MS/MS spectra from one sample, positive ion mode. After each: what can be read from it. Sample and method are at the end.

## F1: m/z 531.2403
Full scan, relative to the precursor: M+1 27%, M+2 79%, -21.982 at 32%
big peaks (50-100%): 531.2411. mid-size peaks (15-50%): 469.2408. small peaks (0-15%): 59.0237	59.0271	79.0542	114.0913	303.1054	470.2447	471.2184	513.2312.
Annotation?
Losses from the precursor: C2H4O2 to 471.2184. Small ions: 114.0913 C6H12NO+, 79.0542 C6H7+. Elutes at 386 s. Energy setting: 60.

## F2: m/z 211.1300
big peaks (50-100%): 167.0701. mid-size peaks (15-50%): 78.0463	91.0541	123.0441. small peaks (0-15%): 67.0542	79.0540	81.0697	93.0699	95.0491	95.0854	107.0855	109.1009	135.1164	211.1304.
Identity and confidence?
Tentative composition C10H20NaO3+. Much of the strong signal is not assigned to this ion. The spectrum may be mixed. Elutes at 387 s. Energy setting: 60.

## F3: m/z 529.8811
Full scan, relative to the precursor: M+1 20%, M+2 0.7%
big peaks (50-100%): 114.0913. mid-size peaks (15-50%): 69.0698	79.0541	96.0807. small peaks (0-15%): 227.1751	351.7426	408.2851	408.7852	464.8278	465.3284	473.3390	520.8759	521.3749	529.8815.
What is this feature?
Small ions: 114.0913 C6H12NO+, 96.0807 C6H10N+, 79.0541 C6H7+, 69.0698 C5H9+. Elutes at 388 s. Energy setting: 60.

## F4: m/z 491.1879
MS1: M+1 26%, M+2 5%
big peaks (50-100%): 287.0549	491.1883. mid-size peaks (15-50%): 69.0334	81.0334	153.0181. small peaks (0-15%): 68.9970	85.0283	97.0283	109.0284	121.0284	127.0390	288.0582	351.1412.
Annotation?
Small ions: 127.0390 C6H7O3+, 109.0284 C6H5O2+, 97.0283 C5H5O2+, 85.0283 C4H5O2+, 81.0334 C5H5O+, 69.0334 C4H5O+. Elutes at 389 s. Energy setting: 60.

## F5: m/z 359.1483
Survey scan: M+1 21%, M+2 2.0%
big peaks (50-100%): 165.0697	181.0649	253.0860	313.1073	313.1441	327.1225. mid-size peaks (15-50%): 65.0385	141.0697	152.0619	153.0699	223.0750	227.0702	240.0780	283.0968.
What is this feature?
[M+H]+ of C20H22O6; a weak lead is COc1cc(-c2cc3cc(CCCO)cc(OC)c3o2)cc(OC)c1O or something close to it. Confidence 0.52. Elutes at 389 s. Energy setting: 60.
Structure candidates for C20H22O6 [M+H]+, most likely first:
COc1cc(-c2cc3cc(CCCO)cc(OC)c3o2)cc(OC)c1O: 41%
other: 59%
Peaks:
327.1225 C19H19O5+ loss of CH4O
313.1441 C19H21O4+ loss of CH2O2
313.1073 C18H17O5+ loss of C2H6O
283.0968 C17H15O4+ loss of C3H8O2
253.0860 C16H13O3+
240.0780 C15H12O3+•
227.0702 C14H11O3+
223.0750 C15H11O2+
181.0649 C13H9O+
165.0697 C13H9+
153.0699 C12H9+
152.0619 C12H8+•
141.0697 C11H9+
65.0385 C5H5+

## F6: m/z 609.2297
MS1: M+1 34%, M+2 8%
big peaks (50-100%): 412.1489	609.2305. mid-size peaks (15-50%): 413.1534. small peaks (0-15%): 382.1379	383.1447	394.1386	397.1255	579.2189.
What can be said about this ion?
[M+Na]+ of C31H38O11; best candidate, uncertain: COc1cc(C(O)C(CO)Oc2c(OC)cc(C3Oc4c(OC)cc(CCCO)cc4C3CO)cc2OC)ccc1O. Class: 2-arylbenzofuran flavonoids. Confidence 0.57. Elutes at 389 s. Energy setting: 60.
Structure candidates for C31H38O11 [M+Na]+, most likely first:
COc1cc(C(O)C(CO)Oc2c(OC)cc(C3Oc4c(OC)cc(CCCO)cc4C3CO)cc2OC)ccc1O: 57%
COc1cc(CC2COC(c3cc(OC)c(OC(CO)C(O)c4ccc(O)c(OC)c4)c(OC)c3)C2CO)ccc1O: 9%
COc1ccc(C(O)C(CO)Oc2c(OC)cc(C3Oc4c(OC)cc(CCCO)cc4C3CO)cc2OC)cc1O: 6%
COc1cc(C(O)C(CO)Oc2c(OC)cc(C3OC(CO)c4cc(CCCO)cc(OC)c43)cc2OC)ccc1O: 5%
other: 23%
Peaks:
609.2305 C31H38NaO11+ (precursor)
579.2189 C30H36NaO10+ loss of CH2O
412.1489 C21H25NaO7+•
397.1255 C20H22NaO7+
394.1386 C21H23NaO6+•
382.1379 C20H23NaO6+•

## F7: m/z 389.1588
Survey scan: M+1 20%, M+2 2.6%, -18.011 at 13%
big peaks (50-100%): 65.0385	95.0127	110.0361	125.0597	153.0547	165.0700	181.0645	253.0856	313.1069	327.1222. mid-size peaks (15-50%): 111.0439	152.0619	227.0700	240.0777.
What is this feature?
Tentative composition C21H25O7+. Confidence 0.70. Elutes at 390 s. Energy setting: 60.
Peaks:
327.1222 C19H19O5+ loss of C2H6O2
313.1069 C18H17O5+ loss of C3H8O2
253.0856 C16H13O3+
240.0777 C15H12O3+•
227.0700 C14H11O3+
181.0645 C13H9O+
165.0700 C13H9+
153.0547 C8H9O3+
152.0619 C12H8+•
125.0597 C7H9O2+
111.0439 C6H7O2+
110.0361 C6H6O2+•
95.0127 C5H3O2+
65.0385 C5H5+

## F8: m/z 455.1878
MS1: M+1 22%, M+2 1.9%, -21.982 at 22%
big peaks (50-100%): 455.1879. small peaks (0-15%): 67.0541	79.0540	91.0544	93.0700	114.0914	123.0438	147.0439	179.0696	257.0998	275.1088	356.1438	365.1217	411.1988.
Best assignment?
Losses from the precursor: CO2 to 411.1988. Small ions: 123.0438 C7H7O2+, 114.0914 C6H12NO+, 93.0700 C7H9+, 91.0544 C7H7+, 79.0540 C6H7+, 67.0541 C5H7+. Elutes at 390 s. Energy setting: 60.

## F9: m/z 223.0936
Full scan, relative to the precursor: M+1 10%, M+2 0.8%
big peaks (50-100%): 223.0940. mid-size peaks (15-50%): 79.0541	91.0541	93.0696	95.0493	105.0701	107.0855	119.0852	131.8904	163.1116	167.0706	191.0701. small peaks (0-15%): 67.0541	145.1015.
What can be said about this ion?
The ion is C10H16NaO4+. Another ion of the same compound would help confirm this. Confidence 0.97. Elutes at 390 s. Energy setting: 60.
Peaks:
223.0940 C10H16NaO4+ (precursor)
167.0706 C9H11O3+ loss of CH5NaO
119.0852 C9H11+
107.0855 C8H11+
105.0701 C8H9+
95.0493 C6H7O+
93.0696 C7H9+
91.0541 C7H7+
79.0541 C6H7+
67.0541 C5H7+

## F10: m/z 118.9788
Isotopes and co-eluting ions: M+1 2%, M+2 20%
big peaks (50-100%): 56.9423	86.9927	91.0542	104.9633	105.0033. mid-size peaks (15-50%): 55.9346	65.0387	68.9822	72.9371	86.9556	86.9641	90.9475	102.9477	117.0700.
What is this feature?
Reads as inorganic or metal-containing ion. Confidence 0.80. Elutes at 391 s. Energy setting: 60.

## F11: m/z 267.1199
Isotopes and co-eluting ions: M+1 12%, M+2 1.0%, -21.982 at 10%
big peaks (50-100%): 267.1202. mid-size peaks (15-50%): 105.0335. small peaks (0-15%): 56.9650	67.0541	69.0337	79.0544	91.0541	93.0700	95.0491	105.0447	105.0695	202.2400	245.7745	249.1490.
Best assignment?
Candidate ion formulas, none certain: C10H15N6O3+, score 0.25. Small ions: 105.0695 C8H9+, 105.0447 C6H5N2+, 95.0491 C6H7O+, 93.0700 C7H9+, 91.0541 C7H7+, 79.0544 C6H7+, 69.0337 C4H5O+, 67.0541 C5H7+. Possible markers: 91.0541 (benzyl or tropylium). Elutes at 392 s. Energy setting: 60.

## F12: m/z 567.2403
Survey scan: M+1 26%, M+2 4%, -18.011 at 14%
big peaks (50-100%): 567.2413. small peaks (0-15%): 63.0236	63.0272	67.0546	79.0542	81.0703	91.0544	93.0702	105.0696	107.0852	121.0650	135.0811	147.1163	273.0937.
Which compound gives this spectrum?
Small ions: 147.1163 C11H15+, 121.0650 C8H9O+, 107.0852 C8H11+, 105.0696 C8H9+, 93.0702 C7H9+, 91.0544 C7H7+, 79.0542 C6H7+, 67.0546 C5H7+. Possible markers: 91.0544 (benzyl or tropylium). Elutes at 392 s. Energy setting: 60.

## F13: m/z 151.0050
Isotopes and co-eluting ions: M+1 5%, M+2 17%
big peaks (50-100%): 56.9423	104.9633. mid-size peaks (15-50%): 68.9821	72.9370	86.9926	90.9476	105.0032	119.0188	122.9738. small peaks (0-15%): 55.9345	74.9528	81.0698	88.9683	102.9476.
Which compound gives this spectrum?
Reads as inorganic or metal-containing ion. Confidence 0.80. Elutes at 394 s. Energy setting: 60.

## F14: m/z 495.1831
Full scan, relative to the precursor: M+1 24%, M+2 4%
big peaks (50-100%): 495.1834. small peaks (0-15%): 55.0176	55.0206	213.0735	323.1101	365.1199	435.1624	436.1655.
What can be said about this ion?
Ion C22H32NaO11+, likely [M+Na]+ of C22H32O11; structure open. Confidence 0.88. Elutes at 394 s. Energy setting: 60.
Peaks:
495.1834 C22H32NaO11+ (precursor)
435.1624 C20H28NaO9+ loss of C2H4O2
365.1199 C16H22NaO8+
323.1101 C14H20NaO7+
213.0735 C8H14NaO5+
55.0176 C3H3O+

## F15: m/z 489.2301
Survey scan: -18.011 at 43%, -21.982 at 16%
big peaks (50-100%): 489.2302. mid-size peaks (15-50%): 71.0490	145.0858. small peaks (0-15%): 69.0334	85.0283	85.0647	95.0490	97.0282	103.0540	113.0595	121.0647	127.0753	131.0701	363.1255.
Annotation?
Tentative composition C21H38NaO11+. Another ion of the same compound would help confirm this. Confidence 0.76. Elutes at 394 s. Energy setting: 60.
Peaks:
489.2302 C21H38NaO11+ (precursor)
363.1255 C13H24NaO10+
145.0858 C7H13O3+
131.0701 C6H11O3+
127.0753 C7H11O2+
121.0647 C8H9O+
113.0595 C6H9O2+
103.0540 C8H7+
97.0282 C5H5O2+
95.0490 C6H7O+
85.0647 C5H9O+
85.0283 C4H5O2+
71.0490 C4H7O+
69.0334 C4H5O+

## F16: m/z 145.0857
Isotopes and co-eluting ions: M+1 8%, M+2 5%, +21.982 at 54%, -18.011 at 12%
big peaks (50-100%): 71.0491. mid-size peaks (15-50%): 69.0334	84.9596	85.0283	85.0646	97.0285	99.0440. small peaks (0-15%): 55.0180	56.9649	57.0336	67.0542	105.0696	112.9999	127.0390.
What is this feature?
Ion C7H13O3+, likely [M+H]+ of C7H12O3; structure open. Confidence 0.89. Elutes at 395 s. Energy setting: 60.
Peaks:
99.0440 C5H7O2+ loss of C2H6O
97.0285 C5H5O2+ loss of C2H8O
85.0646 C5H9O+ loss of C2H4O2
85.0283 C4H5O2+ loss of C3H8O
71.0491 C4H7O+ loss of C3H6O2
69.0334 C4H5O+ loss of C3H8O2
67.0542 C5H7+ loss of C2H6O3
57.0336 C3H5O+ loss of C4H8O2
55.0180 C3H3O+ loss of C4H10O2

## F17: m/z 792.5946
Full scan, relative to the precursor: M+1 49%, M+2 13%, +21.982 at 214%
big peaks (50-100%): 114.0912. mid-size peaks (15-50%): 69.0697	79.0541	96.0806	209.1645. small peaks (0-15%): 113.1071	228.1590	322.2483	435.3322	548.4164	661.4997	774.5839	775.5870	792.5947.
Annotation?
Tentative composition C42H78N7O7+. Confidence 0.54. Elutes at 396 s. Energy setting: 60.
Structure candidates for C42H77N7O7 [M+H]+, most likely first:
O=C1CCCCCNC(=O)CCCCCNC(=O)CCCCCNC(=O)CCCCCNC(=O)CCCCCNC(=O)CCCCCNC(=O)CCCCCN1: 38%
other: 62%
Peaks:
792.5947 C42H78N7O7+ (precursor)
774.5839 C42H76N7O6+ loss of H2O
661.4997 C36H65N6O5+
548.4164 C30H54N5O4+
322.2483 C18H32N3O2+
228.1590 C12H22NO3+
209.1645 C12H21N2O+
114.0912 C6H12NO+
113.1071 C6H13N2+
96.0806 C6H10N+
79.0541 C6H7+
69.0697 C5H9+

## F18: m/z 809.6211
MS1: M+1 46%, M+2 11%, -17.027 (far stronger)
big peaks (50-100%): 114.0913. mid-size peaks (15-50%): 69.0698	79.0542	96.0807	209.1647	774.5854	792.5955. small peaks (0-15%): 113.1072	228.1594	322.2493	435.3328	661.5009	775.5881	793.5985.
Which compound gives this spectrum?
Tentative composition C42H81N8O7+. Confidence 0.52. Elutes at 398 s. Energy setting: 60.
Structure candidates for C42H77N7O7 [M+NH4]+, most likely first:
O=C1CCCCCNC(=O)CCCCCNC(=O)CCCCCNC(=O)CCCCCNC(=O)CCCCCNC(=O)CCCCCNC(=O)CCCCCN1: 23%
other: 77%
Peaks:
792.5955 C42H78N7O7+ loss of NH3
774.5854 C42H76N7O6+ loss of H2O + NH3
661.5009 C36H65N6O5+
435.3328 C24H43N4O3+
322.2493 C18H32N3O2+
228.1594 C12H22NO3+
209.1647 C12H21N2O+
114.0913 C6H12NO+
113.1072 C6H13N2+
96.0807 C6H10N+
79.0542 C6H7+
69.0698 C5H9+

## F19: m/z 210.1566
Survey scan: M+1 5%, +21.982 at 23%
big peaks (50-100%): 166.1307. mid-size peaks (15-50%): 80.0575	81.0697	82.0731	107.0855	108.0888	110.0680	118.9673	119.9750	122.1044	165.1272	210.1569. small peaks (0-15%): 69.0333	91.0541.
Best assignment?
The ion is C13H21O2+. The selected precursor is its M+1 isotope peak. Elutes at 399 s. Energy setting: 60.

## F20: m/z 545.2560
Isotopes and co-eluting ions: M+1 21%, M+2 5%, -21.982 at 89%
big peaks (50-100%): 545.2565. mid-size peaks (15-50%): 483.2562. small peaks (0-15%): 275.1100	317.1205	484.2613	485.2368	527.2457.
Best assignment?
Tentative composition C24H42NaO12+. Confidence 0.73. Elutes at 399 s. Energy setting: 60.
Peaks:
545.2565 C24H42NaO12+ (precursor)
527.2457 C24H40NaO11+ loss of H2O
485.2368 C24H37O10+ loss of H5NaO2
483.2562 C23H40NaO9+ loss of CH2O3
317.1205 C12H22NaO8+
275.1100 C10H20NaO7+

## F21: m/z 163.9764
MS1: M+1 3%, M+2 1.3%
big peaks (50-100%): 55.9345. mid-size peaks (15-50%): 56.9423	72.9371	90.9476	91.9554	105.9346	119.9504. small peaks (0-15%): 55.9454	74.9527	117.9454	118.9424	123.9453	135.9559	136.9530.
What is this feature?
Reads as inorganic or metal-containing ion. Confidence 0.80. Elutes at 400 s. Energy setting: 60.

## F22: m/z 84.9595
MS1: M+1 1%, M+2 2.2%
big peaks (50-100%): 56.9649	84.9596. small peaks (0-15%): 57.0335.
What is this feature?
Reads as inorganic or metal-containing ion. Confidence 0.80. Elutes at 401 s. Energy setting: 60.

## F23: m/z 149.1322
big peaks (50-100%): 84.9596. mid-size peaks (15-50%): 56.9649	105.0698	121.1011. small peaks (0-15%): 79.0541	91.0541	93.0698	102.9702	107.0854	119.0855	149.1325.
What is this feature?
Tentative composition C11H17+. Much of the strong signal is not assigned to this ion. The spectrum may be mixed. Elutes at 403 s. Energy setting: 60.

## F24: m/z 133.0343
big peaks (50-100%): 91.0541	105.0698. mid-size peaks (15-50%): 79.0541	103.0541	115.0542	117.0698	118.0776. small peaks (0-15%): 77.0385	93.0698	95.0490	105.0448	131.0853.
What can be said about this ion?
Probably not a sample metabolite as such: magnesium adduct ion, MgC3H9O4+. A better scan would help confirm this. Confidence 0.95. The spectrum may be mixed. Elutes at 403 s. Energy setting: 60.

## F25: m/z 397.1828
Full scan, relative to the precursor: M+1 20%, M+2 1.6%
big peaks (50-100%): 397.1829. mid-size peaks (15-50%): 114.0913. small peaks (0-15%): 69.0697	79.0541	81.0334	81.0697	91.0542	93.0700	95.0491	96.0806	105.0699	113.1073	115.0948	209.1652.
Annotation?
Candidate ion formulas, none certain: C16H25N6O6+, score 0.27. Small ions: 114.0913 C6H12NO+, 113.1073 C6H13N2+, 105.0699 C8H9+, 96.0806 C6H10N+, 95.0491 C6H7O+, 93.0700 C7H9+, 91.0542 C7H7+, 81.0697 C6H9+, 81.0334 C5H5O+, 79.0541 C6H7+, 69.0697 C5H9+. Elutes at 403 s. Energy setting: 60.

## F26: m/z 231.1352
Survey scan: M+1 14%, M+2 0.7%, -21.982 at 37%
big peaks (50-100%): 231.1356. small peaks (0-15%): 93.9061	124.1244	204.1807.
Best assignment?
The ion is C13H20NaO2+. Another ion of the same compound would help confirm this. Elutes at 404 s. Energy setting: 60.

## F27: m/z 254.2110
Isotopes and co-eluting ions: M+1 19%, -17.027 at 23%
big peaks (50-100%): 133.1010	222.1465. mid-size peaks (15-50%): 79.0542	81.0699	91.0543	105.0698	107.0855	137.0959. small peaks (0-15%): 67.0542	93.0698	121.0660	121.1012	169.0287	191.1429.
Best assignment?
Tentative composition C15H28NO2+. Confidence 0.59. Elutes at 405 s. Energy setting: 60.
Peaks:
191.1429 C13H19O+ loss of C2H9NO
137.0959 C9H13O+
133.1010 C10H13+
121.1012 C9H13+
107.0855 C8H11+
105.0698 C8H9+
93.0698 C7H9+
91.0543 C7H7+
81.0699 C6H9+
79.0542 C6H7+
67.0542 C5H7+

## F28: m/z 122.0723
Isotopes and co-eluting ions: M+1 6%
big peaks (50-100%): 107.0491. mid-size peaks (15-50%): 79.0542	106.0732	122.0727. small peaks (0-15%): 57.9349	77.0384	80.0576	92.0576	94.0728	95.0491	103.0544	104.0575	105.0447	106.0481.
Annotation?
Losses from the precursor: NH3 to 105.0447. Small ions: 107.0491 C7H7O+, 105.0447 C6H5N2+, 95.0491 C6H7O+, 79.0542 C6H7+, 77.0384 C6H5+. Elutes at 405 s. Energy setting: 60.

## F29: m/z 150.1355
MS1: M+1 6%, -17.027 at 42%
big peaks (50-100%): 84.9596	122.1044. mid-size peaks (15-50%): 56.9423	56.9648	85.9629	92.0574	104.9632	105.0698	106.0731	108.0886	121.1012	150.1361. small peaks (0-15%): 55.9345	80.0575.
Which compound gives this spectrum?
Tentative composition C11H17+. The selected precursor is its M+1 isotope peak. Elutes at 405 s. Energy setting: 60.

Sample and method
Organism: Quercus ilex
MS platform: Thermo Q Exactive Orbitrap
Treatment: control (watered, not inoculated)
Material: leaf
Time: day 12
Method: positive mode
Sample: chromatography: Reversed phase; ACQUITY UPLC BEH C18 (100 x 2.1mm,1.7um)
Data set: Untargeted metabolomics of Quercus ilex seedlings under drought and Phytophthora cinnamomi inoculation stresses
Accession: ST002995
